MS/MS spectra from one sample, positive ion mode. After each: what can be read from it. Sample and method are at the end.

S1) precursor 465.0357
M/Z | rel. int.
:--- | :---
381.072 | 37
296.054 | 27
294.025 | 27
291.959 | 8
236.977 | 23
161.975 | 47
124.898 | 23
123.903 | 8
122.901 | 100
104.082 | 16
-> Reads as inorganic or metal-containing ion. This scan alone may not settle the call. Retention time: 15 s.

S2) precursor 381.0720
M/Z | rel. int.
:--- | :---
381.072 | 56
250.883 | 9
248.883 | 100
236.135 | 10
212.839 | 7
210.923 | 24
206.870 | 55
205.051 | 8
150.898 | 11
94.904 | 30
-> Reads as inorganic or metal-containing ion. Retention time: 15 s.

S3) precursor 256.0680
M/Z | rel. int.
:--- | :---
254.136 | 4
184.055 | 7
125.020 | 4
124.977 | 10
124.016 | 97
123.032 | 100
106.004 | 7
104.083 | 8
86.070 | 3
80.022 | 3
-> No annotation. Retention time: 16 s.

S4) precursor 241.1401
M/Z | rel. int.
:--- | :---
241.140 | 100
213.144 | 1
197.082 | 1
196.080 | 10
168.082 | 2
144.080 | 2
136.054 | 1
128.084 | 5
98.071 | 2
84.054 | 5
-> Mass differences fit CO to 213.144. Fragments with one fitting formula: 144.080 C10H10N+, 98.071 C4H8N3+. Retention time: 23 s.

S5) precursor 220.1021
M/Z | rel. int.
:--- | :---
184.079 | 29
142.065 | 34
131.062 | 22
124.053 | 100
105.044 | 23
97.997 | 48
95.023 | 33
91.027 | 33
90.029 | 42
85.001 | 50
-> No confident match or formula. Retention time: 30 s.

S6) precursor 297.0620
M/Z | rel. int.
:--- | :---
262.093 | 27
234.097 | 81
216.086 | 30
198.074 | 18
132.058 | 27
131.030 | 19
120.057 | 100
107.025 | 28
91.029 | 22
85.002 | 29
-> Candidate ion formulas, none certain: C10H13F3N2O3P+ 0.11. Fragments with one fitting formula: 91.029 C5H3N2+. Retention time: 35 s.

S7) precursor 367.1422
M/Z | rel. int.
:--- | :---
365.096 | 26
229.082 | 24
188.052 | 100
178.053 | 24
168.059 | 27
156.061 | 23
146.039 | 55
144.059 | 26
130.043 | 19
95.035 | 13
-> Fragments with one fitting formula: 95.035 C3H3N4+. Retention time: 54 s.

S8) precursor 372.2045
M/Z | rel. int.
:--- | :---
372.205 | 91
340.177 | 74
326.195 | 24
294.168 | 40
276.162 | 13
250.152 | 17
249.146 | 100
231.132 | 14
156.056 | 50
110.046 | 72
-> Mass differences fit CH4O to 340.177. Retention time: 72 s.

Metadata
Source: Cantharellus subalbidus
MS platform: impact HD
Material: mushroom fruiting body tissue
Extract: methanol
Setting: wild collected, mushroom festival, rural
Dataset: Mount Pisgah Mushrooms 2019 Samples
Keywords: Mushrooms, Mount Pisgah
Accession: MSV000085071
